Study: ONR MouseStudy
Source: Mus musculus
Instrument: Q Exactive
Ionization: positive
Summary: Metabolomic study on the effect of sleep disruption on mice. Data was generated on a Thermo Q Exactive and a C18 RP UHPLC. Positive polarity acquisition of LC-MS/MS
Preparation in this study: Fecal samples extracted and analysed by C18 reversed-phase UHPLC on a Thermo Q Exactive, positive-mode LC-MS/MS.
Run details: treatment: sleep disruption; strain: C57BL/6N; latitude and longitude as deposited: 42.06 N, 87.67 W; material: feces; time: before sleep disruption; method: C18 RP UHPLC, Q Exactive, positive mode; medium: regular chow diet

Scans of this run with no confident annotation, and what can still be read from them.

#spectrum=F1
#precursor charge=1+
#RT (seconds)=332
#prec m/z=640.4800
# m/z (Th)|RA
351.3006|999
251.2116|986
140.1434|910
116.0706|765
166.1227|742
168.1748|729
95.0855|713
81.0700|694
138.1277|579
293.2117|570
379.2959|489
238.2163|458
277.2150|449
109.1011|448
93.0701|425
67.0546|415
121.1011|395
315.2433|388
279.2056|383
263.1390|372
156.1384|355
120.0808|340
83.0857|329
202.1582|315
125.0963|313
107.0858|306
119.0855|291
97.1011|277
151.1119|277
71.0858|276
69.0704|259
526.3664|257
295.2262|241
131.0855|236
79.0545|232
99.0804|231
Ion formula probably C36H66NO8+. A better scan would help confirm this. Confidence 0.70.
Peak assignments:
526.3664 C33H50O5+•
295.2262 C18H31O3+
293.2117 C18H29O3+
277.2150 C18H29O2+
238.2163 C15H28NO+
202.1582 C14H20N+
168.1748 C11H22N+
166.1227 C10H16NO+
156.1384 C9H18NO+
151.1119 C10H15O+
131.0855 C10H11+
125.0963 C8H13O+
119.0855 C9H11+
109.1011 C8H13+
107.0858 C8H11+
99.0804 C6H11O+
97.1011 C7H13+
95.0855 C7H11+
93.0701 C7H9+
83.0857 C6H11+
81.0700 C6H9+
79.0545 C6H7+
71.0858 C5H11+
69.0704 C5H9+
67.0546 C5H7+

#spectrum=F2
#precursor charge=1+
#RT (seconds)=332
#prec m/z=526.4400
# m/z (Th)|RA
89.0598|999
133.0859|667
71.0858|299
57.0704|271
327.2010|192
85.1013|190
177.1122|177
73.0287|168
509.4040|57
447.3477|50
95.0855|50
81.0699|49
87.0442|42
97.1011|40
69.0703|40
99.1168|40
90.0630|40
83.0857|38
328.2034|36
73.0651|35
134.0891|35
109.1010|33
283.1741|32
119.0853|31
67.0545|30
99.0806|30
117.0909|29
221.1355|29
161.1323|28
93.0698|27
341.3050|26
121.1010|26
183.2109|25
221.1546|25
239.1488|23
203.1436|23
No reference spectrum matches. Formula: undetermined. By mass alone: 89.0598 C4H9O2+, 85.1013 C6H13+, 73.0287 C3H5O2+, 71.0858 C5H11+, 57.0704 C4H9+. Often a marker: 89.0598 (polyethylene glycol unit); isomers are possible.

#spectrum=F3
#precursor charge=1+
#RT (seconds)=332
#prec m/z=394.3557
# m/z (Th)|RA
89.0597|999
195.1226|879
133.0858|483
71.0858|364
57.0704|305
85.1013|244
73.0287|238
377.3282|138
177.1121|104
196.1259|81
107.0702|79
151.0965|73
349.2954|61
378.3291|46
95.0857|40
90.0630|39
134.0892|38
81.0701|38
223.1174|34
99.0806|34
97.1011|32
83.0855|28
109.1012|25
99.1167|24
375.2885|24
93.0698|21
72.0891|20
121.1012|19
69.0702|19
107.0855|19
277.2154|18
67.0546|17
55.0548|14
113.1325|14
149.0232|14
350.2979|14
Ion C21H48NO5+, likely [M+NH4]+ of C21H44O5; structure open. Confidence 0.86.
Chance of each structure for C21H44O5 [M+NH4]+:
2-[2-[2-(2-tridecoxyethoxy)ethoxy]ethoxy]ethanol, CCCCCCCCCCCCCOCCOCCOCCOCCO 0.30
none of these 0.70
Peak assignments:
377.3282 C21H45O5+ loss of NH3
349.2954 C19H41O5+ loss of C2H7N
195.1226 C8H19O5+
151.0965 C6H15O4+
107.0702 C4H11O3+
85.1013 C6H13+
73.0287 C3H5O2+
71.0858 C5H11+
57.0704 C4H9+

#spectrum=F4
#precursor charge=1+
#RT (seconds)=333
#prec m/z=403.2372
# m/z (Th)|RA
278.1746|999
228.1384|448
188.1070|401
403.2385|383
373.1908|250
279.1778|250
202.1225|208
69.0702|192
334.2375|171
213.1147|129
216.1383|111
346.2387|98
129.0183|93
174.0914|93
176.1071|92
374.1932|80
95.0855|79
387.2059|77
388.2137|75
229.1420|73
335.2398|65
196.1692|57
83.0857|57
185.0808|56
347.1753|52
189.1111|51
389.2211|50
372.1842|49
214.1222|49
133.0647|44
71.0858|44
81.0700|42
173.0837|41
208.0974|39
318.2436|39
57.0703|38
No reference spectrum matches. Formula: undetermined. By mass alone: 95.0855 C7H11+, 83.0857 C6H11+, 69.0702 C5H9+.

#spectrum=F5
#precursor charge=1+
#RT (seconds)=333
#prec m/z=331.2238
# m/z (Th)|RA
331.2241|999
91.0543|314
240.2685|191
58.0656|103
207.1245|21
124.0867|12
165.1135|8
Tentatively the lipid FA 18:3;O methyl ester (C19H32O3, [M+Na]+). This ion alone may not settle the call. Confidence 0.60.
Peak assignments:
331.2241 precursor
91.0543 C7H7+

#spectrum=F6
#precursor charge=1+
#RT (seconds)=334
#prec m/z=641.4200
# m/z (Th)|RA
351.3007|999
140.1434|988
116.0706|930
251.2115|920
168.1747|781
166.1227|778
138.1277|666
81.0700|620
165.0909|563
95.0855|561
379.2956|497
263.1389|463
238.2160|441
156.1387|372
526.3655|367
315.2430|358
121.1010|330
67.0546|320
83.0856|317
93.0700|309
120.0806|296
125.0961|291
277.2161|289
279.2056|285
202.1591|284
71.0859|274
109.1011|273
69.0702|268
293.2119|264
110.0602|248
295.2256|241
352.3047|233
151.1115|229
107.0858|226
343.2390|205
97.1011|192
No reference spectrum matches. Formula: undetermined. By mass alone: 168.1747 C11H22N+, 156.1387 C9H18NO+, 140.1434 C9H18N+, 138.1277 C9H16N+, 120.0806 C8H10N+, 116.0706 C5H10NO2+, 109.1011 C8H13+, 107.0858 C8H11+, 97.1011 C7H13+, 95.0855 C7H11+, 93.0700 C7H9+, 83.0856 C6H11+, 81.0700 C6H9+, 71.0859 C5H11+, 69.0702 C5H9+, 67.0546 C5H7+. Often a marker: 120.0806 (phenylalanine immonium); isomers are possible.

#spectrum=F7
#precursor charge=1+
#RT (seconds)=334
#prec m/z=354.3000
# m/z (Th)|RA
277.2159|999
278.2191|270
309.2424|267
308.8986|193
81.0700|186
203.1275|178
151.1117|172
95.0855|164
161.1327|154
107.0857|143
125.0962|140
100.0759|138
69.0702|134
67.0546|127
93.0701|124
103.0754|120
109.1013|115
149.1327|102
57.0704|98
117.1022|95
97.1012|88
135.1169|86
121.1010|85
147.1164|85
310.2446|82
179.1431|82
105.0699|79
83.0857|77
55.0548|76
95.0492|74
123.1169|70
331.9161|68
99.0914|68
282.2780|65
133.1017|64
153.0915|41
Tentatively the lipid FA 21:3;O (C21H36O3, [M+NH4]+). Confidence 0.59.
Peak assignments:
309.2424 C19H33O3+ loss of C2H7N
282.2780 C18H36NO+ loss of C3H4O2
277.2159 C18H29O2+ loss of C3H11NO
179.1431 C12H19O+
161.1327 C12H17+
153.0915 C9H13O2+
151.1117 C10H15O+
149.1327 C11H17+
147.1164 C11H15+
135.1169 C10H15+
125.0962 C8H13O+
123.1169 C9H15+
109.1013 C8H13+
107.0857 C8H11+
105.0699 C8H9+
103.0754 C5H11O2+
97.1012 C7H13+
95.0855 C7H11+
95.0492 C6H7O+
93.0701 C7H9+
83.0857 C6H11+
81.0700 C6H9+
69.0702 C5H9+
67.0546 C5H7+
57.0704 C4H9+
55.0548 C4H7+

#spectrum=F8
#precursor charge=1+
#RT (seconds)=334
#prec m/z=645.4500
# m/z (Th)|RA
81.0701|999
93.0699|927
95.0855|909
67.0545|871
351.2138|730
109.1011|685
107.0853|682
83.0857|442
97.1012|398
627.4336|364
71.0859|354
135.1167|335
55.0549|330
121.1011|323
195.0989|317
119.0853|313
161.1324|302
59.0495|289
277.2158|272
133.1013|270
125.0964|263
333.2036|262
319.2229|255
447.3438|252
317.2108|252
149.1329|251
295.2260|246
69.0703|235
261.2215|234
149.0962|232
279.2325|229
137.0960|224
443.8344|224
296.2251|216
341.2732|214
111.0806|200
Ion formula probably C35H66O8P+. Confidence 0.58.
Chance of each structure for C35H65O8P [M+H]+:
CCCCCC=CCCCCCCCC(=O)OCC(COP(=O)(O)OC)OC(=O)CCCCCCCC=CCCCCCC 0.14
CCCC=CCCCCCCCC(=O)OCC(COP(=O)(O)OC)OC(=O)CCCCCCCC=CCCCCCCCC 0.08
CCCC=CCCCCCCCC(=O)OC(COC(=O)CCCCCCCC=CCCCCCCCC)COP(=O)(O)OC 0.05
none of these 0.73
Peak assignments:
317.2108 C20H29O3+
295.2260 C18H31O3+
279.2325 C18H31O2+
277.2158 C18H29O2+
261.2215 C18H29O+
161.1324 C12H17+
149.1329 C11H17+
149.0962 C10H13O+
137.0960 C9H13O+
135.1167 C10H15+
125.0964 C8H13O+
119.0853 C9H11+
111.0806 C7H11O+
109.1011 C8H13+
107.0853 C8H11+
97.1012 C7H13+
95.0855 C7H11+
93.0699 C7H9+
83.0857 C6H11+
81.0701 C6H9+
71.0859 C5H11+
69.0703 C5H9+
67.0545 C5H7+
59.0495 C3H7O+
55.0549 C4H7+

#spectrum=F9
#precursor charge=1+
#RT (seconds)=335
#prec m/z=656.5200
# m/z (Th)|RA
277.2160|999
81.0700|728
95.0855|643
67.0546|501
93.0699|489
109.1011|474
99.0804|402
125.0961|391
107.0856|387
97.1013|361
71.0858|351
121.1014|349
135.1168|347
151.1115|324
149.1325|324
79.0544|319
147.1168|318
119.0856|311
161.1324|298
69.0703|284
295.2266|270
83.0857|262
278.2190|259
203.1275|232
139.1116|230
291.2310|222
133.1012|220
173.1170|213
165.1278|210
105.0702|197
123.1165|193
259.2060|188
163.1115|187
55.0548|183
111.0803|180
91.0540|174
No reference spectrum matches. Tentative formulas, best first: C36H70N3O7+ 0.20; C41H70NO5+ 0.08. By mass alone: 165.1278 C11H17O+, 161.1324 C12H17+, 149.1325 C11H17+, 147.1168 C11H15+, 135.1168 C10H15+, 123.1165 C9H15+, 119.0856 C9H11+, 109.1011 C8H13+, 107.0856 C8H11+, 105.0702 C8H9+, 97.1013 C7H13+, 95.0855 C7H11+, 93.0699 C7H9+, 91.0540 C7H7+, 83.0857 C6H11+, 81.0700 C6H9+, 79.0544 C6H7+, 71.0858 C5H11+, 69.0703 C5H9+, 67.0546 C5H7+, 55.0548 C4H7+. Often a marker: 91.0540 (benzyl or tropylium); isomers are possible.

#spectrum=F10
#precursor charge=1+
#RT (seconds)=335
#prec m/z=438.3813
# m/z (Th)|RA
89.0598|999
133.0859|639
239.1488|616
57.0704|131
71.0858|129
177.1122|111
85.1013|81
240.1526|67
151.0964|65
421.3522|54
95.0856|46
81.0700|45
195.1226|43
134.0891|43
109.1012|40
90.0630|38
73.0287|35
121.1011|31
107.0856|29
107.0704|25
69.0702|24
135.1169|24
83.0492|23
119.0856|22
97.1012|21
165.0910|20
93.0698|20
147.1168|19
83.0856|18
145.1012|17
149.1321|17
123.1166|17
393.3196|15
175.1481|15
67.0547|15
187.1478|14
Ion C23H52NO6+, likely [M+NH4]+ of C23H48O6; structure open. Confidence 0.88.
Chance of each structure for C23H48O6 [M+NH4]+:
2-[2-[2-[2-(2-tridecoxyethoxy)ethoxy]ethoxy]ethoxy]ethanol, CCCCCCCCCCCCCOCCOCCOCCOCCOCCO 0.13
CCCCCCCCCCCC(C)OCCOCCOCCOCCOCCO (in silico) 0.08
CCCCCCCC(CCCCC)OCCOCCOCCOCCOCCO 0.03
none of these 0.76
Peak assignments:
421.3522 C23H49O6+ loss of NH3
239.1488 C10H23O6+
195.1226 C8H19O5+
151.0964 C6H15O4+
95.0856 C7H11+
85.1013 C6H13+
81.0700 C6H9+
71.0858 C5H11+
57.0704 C4H9+

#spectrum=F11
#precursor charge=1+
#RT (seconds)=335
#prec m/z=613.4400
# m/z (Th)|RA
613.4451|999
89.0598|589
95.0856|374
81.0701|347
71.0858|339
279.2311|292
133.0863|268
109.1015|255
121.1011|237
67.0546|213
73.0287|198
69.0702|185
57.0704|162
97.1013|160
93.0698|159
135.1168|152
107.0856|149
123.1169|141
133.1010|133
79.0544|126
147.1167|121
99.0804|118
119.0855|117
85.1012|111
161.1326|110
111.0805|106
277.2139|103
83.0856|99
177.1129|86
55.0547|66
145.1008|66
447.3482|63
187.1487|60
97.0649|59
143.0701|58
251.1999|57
Ion C36H62NaO6+, likely [M+Na]+ of C36H62O6; structure open. Confidence 0.77.
Peak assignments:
613.4451 precursor
447.3482 C28H47O4+
277.2139 C16H30NaO2+
251.1999 C16H27O2+
187.1487 C14H19+
161.1326 C12H17+
147.1167 C11H15+
145.1008 C11H13+
143.0701 C7H11O3+
135.1168 C10H15+
123.1169 C9H15+
119.0855 C9H11+
111.0805 C7H11O+
109.1015 C8H13+
107.0856 C8H11+
99.0804 C6H11O+
97.1013 C7H13+
97.0649 C6H9O+
95.0856 C7H11+
93.0698 C7H9+
85.1012 C6H13+
83.0856 C6H11+
81.0701 C6H9+
79.0544 C6H7+
73.0287 C3H5O2+
71.0858 C5H11+
69.0702 C5H9+
67.0546 C5H7+
57.0704 C4H9+
55.0547 C4H7+

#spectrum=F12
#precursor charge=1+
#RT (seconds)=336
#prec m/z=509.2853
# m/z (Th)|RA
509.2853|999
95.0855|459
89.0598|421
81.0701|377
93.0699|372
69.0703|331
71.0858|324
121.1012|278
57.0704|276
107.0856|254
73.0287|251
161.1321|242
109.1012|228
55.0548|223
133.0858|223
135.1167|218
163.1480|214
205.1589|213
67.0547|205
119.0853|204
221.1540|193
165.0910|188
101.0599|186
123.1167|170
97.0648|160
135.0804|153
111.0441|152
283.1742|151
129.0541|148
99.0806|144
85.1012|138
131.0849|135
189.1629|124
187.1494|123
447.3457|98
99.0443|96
Ion formula probably C29H42NaO6+. This ion alone may not settle the call. Confidence 0.67.
Peak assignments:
509.2853 precursor
221.1540 C14H21O2+
205.1589 C14H21O+
189.1629 C14H21+
165.0910 C10H13O2+
163.1480 C12H19+
161.1321 C12H17+
135.1167 C10H15+
135.0804 C9H11O+
131.0849 C10H11+
129.0541 C6H9O3+
123.1167 C9H15+
119.0853 C9H11+
111.0441 C6H7O2+
109.1012 C8H13+
107.0856 C8H11+
101.0599 C5H9O2+
99.0806 C6H11O+
99.0443 C5H7O2+
97.0648 C6H9O+
95.0855 C7H11+
93.0699 C7H9+
85.1012 C6H13+
81.0701 C6H9+
73.0287 C3H5O2+
71.0858 C5H11+
69.0703 C5H9+
67.0547 C5H7+
57.0704 C4H9+
55.0548 C4H7+

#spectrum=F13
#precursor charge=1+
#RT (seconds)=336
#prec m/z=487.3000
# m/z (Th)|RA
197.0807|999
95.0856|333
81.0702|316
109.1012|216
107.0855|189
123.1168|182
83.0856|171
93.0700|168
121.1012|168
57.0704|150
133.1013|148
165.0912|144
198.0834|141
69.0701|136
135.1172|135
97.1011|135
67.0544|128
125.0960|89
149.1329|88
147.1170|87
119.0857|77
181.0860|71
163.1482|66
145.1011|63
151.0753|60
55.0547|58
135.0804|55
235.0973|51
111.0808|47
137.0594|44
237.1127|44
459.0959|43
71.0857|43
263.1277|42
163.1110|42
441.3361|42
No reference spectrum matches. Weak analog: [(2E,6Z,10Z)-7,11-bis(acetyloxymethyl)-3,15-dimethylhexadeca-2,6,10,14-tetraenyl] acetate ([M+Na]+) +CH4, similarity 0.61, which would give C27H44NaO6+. Tentative formulas, best first: C24H43N2O8+ 0.16. By mass alone: 163.1482 C12H19+, 149.1329 C11H17+, 147.1170 C11H15+, 145.1011 C11H13+, 135.1172 C10H15+, 123.1168 C9H15+, 119.0857 C9H11+, 109.1012 C8H13+, 107.0855 C8H11+, 97.1011 C7H13+, 95.0856 C7H11+, 93.0700 C7H9+, 83.0856 C6H11+, 81.0702 C6H9+, 69.0701 C5H9+, 67.0544 C5H7+, 57.0704 C4H9+, 55.0547 C4H7+.

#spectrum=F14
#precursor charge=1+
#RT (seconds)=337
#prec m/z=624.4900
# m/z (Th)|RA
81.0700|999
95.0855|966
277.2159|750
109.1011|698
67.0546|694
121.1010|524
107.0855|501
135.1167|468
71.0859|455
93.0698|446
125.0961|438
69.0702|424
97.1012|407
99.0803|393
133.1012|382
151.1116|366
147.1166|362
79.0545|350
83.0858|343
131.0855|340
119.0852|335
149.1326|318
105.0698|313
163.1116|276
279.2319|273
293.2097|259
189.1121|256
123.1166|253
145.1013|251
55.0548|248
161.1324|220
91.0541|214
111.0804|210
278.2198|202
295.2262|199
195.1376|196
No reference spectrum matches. Formula: undetermined. By mass alone: 161.1324 C12H17+, 149.1326 C11H17+, 147.1166 C11H15+, 145.1013 C11H13+, 135.1167 C10H15+, 131.0855 C10H11+, 123.1166 C9H15+, 119.0852 C9H11+, 109.1011 C8H13+, 107.0855 C8H11+, 105.0698 C8H9+, 97.1012 C7H13+, 95.0855 C7H11+, 93.0698 C7H9+, 91.0541 C7H7+, 83.0858 C6H11+, 81.0700 C6H9+, 79.0545 C6H7+, 71.0859 C5H11+, 69.0702 C5H9+, 67.0546 C5H7+, 55.0548 C4H7+. Often a marker: 91.0541 (benzyl or tropylium); isomers are possible.

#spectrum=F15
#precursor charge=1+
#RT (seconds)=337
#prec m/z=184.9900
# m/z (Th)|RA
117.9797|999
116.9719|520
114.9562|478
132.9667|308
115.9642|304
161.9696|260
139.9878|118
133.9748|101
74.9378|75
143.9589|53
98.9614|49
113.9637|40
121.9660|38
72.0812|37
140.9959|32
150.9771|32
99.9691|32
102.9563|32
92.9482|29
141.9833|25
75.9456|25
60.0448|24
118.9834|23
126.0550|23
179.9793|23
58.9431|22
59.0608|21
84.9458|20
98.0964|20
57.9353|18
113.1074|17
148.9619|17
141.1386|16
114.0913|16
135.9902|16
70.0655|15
Likely inorganic or metal-containing ion. Confidence 0.80.

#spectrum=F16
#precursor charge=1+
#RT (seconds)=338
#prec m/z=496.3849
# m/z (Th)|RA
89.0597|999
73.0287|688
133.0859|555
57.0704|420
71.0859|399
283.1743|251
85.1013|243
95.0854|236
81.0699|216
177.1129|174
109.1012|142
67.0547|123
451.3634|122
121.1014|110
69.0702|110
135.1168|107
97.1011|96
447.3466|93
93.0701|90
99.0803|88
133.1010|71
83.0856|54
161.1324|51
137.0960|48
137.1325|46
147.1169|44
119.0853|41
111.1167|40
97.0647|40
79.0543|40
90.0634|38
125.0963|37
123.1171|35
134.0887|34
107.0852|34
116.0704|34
Ion formula probably C25H54NO8+. Confidence 0.67.
Peak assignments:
451.3634 C24H51O7+ loss of CH3NO
283.1743 C12H27O7+
177.1129 C8H17O4+
161.1324 C12H17+
147.1169 C11H15+
137.1325 C10H17+
137.0960 C9H13O+
135.1168 C10H15+
119.0853 C9H11+
111.1167 C8H15+
109.1012 C8H13+
99.0803 C6H11O+
97.1011 C7H13+
95.0854 C7H11+
93.0701 C7H9+
89.0597 C4H9O2+
85.1013 C6H13+
83.0856 C6H11+
81.0699 C6H9+
73.0287 C3H5O2+
71.0859 C5H11+
69.0702 C5H9+
67.0547 C5H7+
57.0704 C4H9+
